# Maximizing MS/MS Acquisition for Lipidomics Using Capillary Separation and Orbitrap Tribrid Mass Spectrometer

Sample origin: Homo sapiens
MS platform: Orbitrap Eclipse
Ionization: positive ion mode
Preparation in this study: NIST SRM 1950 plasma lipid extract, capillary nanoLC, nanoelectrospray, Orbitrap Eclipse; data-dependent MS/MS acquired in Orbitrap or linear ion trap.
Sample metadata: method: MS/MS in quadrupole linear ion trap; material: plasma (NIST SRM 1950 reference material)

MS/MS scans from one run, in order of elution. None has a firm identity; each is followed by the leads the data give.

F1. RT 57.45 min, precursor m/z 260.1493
# VERY STRONG [>50%]
113.0390 [C9H5+]
# STRONG [20-50%]
54.9260
# MEDIUM [5-20%]
231.9441 215.8790 129.9060 111.0220 101.0490 97.0710
# WEAK [<5%]
241.9931 217.9500 206.0630 136.1420 72.9130
Result: Best ion formula, uncertain: C12H22NO5+.

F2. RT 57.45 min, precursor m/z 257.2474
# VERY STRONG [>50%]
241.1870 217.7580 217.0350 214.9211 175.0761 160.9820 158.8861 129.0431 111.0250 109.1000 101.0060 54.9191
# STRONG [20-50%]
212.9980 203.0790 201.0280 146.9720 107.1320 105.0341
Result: Best ion formula, uncertain: C16H33O2+. Much of the strong signal is not assigned to this ion.

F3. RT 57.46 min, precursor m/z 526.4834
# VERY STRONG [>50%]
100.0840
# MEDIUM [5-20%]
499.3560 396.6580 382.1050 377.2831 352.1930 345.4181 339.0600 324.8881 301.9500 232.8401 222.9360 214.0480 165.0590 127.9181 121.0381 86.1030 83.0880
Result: Best ion formula, uncertain: C32H64NO4+. This scan alone may not settle the call. Much of the strong signal is not assigned to this ion.

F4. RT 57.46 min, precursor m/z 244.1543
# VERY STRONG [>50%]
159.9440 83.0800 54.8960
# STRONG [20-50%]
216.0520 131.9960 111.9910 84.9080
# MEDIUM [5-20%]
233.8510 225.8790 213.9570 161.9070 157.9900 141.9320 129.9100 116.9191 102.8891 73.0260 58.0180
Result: Best ion formula, uncertain: C12H22NO4+. Much of the strong signal is not assigned to this ion.

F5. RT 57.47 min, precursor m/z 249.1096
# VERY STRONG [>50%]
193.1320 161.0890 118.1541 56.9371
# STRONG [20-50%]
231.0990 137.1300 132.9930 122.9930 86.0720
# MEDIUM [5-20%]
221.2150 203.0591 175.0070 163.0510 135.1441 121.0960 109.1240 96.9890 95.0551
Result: Best ion formula, uncertain: C12H18NaO4+. This ion alone may not settle the call. Much of the strong signal is not assigned to this ion.

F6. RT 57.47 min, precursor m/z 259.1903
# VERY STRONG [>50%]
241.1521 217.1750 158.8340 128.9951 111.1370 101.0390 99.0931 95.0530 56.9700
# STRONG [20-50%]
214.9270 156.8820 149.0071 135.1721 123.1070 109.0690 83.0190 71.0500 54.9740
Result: Best ion formula, uncertain: C14H27O4+. Much of the strong signal is not assigned to this ion.

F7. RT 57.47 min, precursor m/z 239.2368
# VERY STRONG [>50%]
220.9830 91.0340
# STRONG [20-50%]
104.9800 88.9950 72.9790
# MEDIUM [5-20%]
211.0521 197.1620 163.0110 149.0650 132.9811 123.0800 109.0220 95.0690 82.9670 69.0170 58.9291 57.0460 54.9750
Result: No annotation.

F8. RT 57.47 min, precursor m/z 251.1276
# VERY STRONG [>50%]
59.0121 [C2H3O2+]
# STRONG [20-50%]
149.0271
# MEDIUM [5-20%]
233.1171 [C14H17O3+ (loss of H2O)] 153.0370 119.9930 98.9100 95.0141
# WEAK [<5%]
163.0280 117.0610
Result: Best ion formula, uncertain: C14H19O4+. Class: Benzene and substituted derivatives.

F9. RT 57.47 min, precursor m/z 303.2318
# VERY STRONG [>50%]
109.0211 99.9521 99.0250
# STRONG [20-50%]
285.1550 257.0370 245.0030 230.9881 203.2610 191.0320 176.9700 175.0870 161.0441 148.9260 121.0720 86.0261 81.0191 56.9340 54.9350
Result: Best ion formula, uncertain: C20H31O2+. Much of the strong signal is not assigned to this ion.

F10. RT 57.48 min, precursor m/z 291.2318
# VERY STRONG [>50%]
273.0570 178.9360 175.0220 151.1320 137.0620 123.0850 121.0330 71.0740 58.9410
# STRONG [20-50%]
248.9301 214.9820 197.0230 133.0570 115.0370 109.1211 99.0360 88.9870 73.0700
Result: Best ion formula, uncertain: C19H31O2+. Much of the strong signal is not assigned to this ion.

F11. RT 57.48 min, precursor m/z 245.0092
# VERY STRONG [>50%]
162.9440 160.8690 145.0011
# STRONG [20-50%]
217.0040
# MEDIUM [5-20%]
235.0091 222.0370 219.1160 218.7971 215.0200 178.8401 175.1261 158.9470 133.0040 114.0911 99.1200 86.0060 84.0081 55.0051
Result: Unassigned.

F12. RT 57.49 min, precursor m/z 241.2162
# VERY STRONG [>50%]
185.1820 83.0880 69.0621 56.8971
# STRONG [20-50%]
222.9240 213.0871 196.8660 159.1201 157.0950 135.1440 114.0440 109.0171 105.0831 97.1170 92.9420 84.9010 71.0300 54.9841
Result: Best ion formula, uncertain: C15H29O2+. Much of the strong signal is not assigned to this ion.

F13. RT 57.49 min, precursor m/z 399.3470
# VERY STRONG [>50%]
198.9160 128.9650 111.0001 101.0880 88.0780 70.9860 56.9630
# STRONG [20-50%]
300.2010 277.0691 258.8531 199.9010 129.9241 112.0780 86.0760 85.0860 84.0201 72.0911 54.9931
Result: Best ion formula, uncertain: C24H47O4+. Much of the strong signal is not assigned to this ion.

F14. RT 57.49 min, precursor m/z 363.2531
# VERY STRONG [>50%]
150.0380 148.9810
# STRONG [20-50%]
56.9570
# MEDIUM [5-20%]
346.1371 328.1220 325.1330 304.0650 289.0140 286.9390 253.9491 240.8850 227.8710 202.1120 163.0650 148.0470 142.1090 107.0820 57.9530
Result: The ion is C22H35O4+. This scan alone may not settle the call. Much of the strong signal is not assigned to this ion.

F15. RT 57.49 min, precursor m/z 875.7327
# VERY STRONG [>50%]
449.3580 [C26H50NaO4+]
# MEDIUM [5-20%]
838.4341 793.5260 767.7751 737.6710 734.1440 716.5051 629.1760 596.8600 585.4600 490.6781 448.9460 357.2740 [C22H38NaO2+] 232.9531
# WEAK [<5%]
715.4550 436.2450 288.8740 144.9680
Result: Best ion formula, uncertain: C52H100NaO8+. This ion alone may not settle the call.

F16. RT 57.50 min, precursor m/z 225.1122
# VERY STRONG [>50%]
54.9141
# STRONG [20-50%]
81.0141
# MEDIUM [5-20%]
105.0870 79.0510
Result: The ion is C12H17O4+. This scan alone may not settle the call. Much of the strong signal is not assigned to this ion.

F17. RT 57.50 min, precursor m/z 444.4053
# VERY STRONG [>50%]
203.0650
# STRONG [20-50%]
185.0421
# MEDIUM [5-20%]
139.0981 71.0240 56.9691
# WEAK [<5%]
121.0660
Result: Best ion formula, uncertain: C26H54NO4+. This scan alone may not settle the call. Much of the strong signal is not assigned to this ion.

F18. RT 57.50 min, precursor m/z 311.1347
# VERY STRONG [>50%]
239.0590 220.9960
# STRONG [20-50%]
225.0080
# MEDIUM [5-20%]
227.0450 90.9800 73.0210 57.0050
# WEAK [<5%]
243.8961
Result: Likely siloxane background ion. This scan alone may not settle the call.

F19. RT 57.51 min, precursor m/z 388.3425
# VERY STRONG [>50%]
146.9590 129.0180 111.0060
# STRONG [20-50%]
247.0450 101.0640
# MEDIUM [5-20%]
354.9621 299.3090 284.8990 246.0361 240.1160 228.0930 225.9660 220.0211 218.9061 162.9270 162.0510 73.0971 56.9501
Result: Best ion formula, uncertain: C22H46NO4+. Much of the strong signal is not assigned to this ion.

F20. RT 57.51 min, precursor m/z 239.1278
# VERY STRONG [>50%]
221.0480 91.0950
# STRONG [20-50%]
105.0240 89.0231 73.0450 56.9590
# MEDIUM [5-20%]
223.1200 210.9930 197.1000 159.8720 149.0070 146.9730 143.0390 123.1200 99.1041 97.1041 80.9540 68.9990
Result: The ion is C13H19O4+. This scan alone may not settle the call. Much of the strong signal is not assigned to this ion.

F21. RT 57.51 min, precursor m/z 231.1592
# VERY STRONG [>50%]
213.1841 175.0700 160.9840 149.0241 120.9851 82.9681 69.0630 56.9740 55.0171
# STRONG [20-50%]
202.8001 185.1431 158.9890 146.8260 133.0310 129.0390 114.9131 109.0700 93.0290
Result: Best ion formula, uncertain: C12H23O4+.

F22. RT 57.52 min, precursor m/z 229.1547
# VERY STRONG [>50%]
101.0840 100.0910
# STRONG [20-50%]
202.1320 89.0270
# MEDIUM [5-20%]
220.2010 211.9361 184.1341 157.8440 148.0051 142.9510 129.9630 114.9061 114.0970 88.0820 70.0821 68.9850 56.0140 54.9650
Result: Best ion formula, uncertain: C11H21N2O3+. This scan alone may not settle the call.

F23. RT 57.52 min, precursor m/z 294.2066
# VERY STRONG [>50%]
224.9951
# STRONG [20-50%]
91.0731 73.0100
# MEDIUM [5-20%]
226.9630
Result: Best ion formula, uncertain: C17H28NO3+. Much of the strong signal is not assigned to this ion.

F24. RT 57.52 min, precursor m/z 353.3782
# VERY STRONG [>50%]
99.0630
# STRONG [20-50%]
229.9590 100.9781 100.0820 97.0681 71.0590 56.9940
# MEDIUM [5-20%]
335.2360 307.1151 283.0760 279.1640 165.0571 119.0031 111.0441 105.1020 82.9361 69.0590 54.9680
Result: Unassigned.

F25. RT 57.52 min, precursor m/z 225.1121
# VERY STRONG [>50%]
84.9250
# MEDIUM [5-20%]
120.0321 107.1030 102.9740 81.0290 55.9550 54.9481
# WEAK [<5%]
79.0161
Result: The ion is C12H17O4+. This scan alone may not settle the call. Much of the strong signal is not assigned to this ion.
